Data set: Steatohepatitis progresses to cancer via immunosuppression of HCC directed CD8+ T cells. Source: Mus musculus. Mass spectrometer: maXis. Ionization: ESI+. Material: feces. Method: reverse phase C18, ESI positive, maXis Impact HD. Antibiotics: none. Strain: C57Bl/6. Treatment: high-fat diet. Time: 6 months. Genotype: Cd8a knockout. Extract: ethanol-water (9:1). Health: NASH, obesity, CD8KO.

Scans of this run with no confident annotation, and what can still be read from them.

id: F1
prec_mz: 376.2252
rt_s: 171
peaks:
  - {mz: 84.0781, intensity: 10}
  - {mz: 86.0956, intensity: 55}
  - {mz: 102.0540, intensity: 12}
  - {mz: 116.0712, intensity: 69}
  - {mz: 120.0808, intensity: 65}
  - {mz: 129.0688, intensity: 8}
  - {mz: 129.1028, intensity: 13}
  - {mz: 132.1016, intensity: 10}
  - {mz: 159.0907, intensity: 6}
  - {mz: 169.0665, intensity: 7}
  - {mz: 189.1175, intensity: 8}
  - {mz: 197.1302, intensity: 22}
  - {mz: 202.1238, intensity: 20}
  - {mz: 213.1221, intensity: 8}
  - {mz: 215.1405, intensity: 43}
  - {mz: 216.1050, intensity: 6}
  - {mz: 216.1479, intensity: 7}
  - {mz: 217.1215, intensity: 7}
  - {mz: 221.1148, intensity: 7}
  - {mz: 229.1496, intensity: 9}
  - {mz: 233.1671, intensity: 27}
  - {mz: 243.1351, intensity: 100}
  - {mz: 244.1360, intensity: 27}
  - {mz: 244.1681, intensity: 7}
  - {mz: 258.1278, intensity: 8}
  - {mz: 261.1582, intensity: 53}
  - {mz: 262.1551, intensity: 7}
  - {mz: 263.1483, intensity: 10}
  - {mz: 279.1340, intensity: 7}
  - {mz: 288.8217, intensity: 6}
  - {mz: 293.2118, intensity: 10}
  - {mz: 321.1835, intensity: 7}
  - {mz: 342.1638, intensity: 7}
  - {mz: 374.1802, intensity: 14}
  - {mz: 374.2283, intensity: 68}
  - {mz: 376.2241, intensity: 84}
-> Tentatively Leu-Phe-Pro, CC(C)CC(N)C(=O)NC(Cc1ccccc1)C(=O)N1CCCC1C(=O)O or a related isomer (C20H29N3O4, [M+H]+). A better scan would help confirm this. Estimated probability 0.50.

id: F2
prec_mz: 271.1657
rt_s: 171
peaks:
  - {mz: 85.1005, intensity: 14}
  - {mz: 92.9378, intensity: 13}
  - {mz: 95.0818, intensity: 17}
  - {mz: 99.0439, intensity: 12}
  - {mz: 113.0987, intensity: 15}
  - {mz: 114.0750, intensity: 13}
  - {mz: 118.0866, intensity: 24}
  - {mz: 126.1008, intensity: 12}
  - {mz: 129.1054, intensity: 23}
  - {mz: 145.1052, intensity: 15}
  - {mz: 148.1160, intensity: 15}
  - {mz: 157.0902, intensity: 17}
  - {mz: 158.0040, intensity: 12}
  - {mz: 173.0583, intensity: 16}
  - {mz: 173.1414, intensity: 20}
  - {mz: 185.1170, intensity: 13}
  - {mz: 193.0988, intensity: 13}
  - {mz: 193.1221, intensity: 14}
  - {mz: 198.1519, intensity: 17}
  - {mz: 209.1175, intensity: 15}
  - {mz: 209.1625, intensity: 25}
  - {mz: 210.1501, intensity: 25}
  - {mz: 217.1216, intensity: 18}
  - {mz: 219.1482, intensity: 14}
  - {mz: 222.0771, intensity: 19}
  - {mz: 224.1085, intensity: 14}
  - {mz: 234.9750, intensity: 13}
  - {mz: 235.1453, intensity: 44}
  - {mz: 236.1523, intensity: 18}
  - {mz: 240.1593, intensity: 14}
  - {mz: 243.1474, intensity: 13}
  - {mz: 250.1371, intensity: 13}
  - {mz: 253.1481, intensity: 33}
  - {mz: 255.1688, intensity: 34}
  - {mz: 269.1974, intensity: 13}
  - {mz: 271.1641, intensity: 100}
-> Neutral losses: 2 H2O to 235.1453. Ion formula C13H23N2O4+; adduct and structure open. A better scan would help confirm this.

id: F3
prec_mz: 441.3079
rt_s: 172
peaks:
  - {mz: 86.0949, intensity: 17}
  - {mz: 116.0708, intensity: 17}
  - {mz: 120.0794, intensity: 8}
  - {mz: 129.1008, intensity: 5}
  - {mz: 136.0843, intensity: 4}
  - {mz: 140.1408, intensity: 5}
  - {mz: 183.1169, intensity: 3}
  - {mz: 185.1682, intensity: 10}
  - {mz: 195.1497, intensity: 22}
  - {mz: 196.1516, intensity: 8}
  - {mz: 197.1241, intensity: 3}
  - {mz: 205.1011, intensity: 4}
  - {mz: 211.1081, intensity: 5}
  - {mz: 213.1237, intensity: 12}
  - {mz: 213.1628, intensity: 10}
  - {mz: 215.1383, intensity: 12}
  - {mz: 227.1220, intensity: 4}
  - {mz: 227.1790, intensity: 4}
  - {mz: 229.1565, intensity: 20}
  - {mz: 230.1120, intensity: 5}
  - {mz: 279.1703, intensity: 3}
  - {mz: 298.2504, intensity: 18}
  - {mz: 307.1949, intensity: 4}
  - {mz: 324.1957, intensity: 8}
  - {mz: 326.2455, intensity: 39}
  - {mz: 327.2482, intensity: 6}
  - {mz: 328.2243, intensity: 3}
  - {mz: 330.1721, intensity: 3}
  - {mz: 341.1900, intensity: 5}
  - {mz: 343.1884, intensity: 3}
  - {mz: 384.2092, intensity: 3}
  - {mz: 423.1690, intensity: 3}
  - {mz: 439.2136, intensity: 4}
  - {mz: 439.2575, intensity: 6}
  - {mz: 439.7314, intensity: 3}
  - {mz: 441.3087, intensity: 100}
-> Likely formula C22H40N4O5 ([M+H]+, ion C22H41N4O5+). Estimated probability 0.89.

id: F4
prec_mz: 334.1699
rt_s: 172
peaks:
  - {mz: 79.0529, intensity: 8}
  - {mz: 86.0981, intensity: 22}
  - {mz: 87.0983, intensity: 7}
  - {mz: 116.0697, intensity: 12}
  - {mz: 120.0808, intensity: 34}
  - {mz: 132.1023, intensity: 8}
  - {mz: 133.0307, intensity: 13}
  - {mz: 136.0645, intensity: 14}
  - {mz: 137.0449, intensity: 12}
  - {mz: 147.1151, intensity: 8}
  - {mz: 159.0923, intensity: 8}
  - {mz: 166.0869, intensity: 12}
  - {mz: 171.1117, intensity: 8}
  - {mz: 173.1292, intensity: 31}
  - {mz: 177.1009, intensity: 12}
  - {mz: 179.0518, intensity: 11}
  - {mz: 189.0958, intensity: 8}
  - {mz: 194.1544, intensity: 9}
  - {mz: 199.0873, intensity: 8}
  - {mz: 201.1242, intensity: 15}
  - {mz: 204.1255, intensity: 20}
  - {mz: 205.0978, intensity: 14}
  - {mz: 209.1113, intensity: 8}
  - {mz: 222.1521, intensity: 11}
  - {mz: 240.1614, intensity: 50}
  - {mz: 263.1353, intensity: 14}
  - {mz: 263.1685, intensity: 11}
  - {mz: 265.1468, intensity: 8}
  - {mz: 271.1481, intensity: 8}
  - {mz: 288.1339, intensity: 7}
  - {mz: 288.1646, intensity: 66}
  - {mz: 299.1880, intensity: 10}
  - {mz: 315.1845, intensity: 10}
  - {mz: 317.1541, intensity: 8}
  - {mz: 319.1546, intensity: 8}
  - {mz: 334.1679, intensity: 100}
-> Neutral losses: CH2O2 to 288.1646. Likely formula C15H27NO5S ([M+H]+, ion C15H28NO5S+). Class: Carboxylic acids and derivatives. A better scan would help confirm this. Estimated probability 0.87.
Chance of each structure for C15H27NO5S [M+H]+: 0.13 CSCCC(NC(=O)CCCCCCCCC(=O)O)C(=O)O (in silico) | 0.87 other

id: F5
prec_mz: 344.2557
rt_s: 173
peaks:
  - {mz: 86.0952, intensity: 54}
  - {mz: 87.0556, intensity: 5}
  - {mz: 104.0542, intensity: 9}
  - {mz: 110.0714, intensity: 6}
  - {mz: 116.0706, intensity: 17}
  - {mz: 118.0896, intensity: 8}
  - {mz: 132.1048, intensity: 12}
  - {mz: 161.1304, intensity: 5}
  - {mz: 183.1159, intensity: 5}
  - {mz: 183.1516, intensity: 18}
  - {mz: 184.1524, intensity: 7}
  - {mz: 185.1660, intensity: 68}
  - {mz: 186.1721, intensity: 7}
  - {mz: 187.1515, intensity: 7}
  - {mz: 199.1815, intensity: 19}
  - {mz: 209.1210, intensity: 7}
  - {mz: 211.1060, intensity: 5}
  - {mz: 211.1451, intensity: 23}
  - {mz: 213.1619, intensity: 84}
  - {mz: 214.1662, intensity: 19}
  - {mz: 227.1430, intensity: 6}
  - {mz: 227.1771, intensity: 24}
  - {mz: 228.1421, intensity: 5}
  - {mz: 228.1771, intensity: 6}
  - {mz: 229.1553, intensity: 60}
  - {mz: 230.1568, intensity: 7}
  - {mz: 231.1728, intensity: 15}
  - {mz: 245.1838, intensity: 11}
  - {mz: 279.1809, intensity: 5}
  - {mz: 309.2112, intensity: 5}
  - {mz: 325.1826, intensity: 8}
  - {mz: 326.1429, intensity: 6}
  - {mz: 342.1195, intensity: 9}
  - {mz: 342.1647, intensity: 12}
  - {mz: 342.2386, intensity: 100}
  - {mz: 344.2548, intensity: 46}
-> Likely formula C17H33N3O4 ([M+H]+, ion C17H34N3O4+). Estimated probability 0.97.

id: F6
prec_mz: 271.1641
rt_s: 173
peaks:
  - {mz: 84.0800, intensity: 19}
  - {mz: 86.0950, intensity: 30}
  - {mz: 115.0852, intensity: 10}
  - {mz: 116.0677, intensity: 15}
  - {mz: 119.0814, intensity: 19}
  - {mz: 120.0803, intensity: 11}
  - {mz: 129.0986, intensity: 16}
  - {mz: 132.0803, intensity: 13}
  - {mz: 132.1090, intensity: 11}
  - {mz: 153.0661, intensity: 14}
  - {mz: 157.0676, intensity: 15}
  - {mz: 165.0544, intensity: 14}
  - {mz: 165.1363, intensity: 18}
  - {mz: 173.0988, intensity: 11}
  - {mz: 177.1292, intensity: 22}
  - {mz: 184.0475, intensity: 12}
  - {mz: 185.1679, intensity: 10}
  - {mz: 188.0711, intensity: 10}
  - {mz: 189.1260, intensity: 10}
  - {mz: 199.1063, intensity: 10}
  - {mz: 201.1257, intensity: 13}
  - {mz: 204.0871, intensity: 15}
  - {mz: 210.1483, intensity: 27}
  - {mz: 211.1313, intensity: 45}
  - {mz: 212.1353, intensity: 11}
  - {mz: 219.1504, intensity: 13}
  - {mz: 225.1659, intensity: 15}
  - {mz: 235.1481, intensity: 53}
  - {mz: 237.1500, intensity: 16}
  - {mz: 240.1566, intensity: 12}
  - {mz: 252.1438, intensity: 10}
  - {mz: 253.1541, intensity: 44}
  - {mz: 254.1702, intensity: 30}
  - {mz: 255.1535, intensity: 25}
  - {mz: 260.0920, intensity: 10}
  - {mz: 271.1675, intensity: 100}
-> Neutral losses: H2O to 253.1541. Tentative composition C13H23N2O4+. A better scan would help confirm this.

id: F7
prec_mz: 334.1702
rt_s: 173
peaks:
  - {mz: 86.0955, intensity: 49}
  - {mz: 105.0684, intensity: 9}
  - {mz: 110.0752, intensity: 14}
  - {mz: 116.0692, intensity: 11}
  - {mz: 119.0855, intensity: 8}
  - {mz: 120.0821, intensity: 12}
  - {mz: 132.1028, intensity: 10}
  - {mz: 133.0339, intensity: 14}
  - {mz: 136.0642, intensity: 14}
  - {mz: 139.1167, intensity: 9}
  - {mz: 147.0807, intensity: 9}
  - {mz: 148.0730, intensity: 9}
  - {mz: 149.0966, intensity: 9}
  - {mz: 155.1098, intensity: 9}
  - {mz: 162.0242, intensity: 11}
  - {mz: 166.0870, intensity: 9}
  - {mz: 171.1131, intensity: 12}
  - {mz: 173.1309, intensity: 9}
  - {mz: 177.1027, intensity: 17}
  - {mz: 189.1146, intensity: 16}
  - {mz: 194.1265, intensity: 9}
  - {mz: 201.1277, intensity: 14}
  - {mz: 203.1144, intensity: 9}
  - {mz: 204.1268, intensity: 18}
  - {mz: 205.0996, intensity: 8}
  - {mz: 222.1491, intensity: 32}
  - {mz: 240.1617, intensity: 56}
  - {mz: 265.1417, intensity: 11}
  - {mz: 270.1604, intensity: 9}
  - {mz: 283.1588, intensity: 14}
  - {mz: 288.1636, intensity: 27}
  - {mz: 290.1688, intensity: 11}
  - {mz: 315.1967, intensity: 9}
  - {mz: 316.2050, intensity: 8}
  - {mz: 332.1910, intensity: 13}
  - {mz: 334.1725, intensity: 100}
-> Neutral losses: CH2O2 to 288.1636. Fragments with one fitting formula: 116.0692 C5H10NO2+, 86.0955 C5H12N+.

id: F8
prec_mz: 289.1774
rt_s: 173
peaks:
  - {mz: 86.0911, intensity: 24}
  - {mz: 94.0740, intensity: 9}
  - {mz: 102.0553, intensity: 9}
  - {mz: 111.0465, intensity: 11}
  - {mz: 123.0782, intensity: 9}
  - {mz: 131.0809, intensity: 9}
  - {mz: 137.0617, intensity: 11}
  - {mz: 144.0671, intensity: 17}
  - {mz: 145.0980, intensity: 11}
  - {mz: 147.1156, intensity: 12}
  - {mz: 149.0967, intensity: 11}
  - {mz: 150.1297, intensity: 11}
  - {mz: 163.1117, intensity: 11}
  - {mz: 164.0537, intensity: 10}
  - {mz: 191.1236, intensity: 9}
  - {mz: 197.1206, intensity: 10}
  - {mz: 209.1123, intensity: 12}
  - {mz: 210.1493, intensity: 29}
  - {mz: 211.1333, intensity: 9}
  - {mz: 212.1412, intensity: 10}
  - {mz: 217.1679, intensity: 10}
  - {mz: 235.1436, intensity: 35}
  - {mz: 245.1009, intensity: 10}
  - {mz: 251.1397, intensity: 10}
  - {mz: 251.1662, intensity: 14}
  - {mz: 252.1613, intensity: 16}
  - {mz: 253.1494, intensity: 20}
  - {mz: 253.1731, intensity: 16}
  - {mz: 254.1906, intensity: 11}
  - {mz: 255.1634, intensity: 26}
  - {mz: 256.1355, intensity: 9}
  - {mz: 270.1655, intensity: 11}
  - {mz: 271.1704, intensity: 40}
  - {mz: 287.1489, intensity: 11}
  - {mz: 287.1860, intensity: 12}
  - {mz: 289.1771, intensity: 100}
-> Neutral losses: 3 H2O to 235.1436. Fragments with one fitting formula: 102.0553 C4H8NO2+.
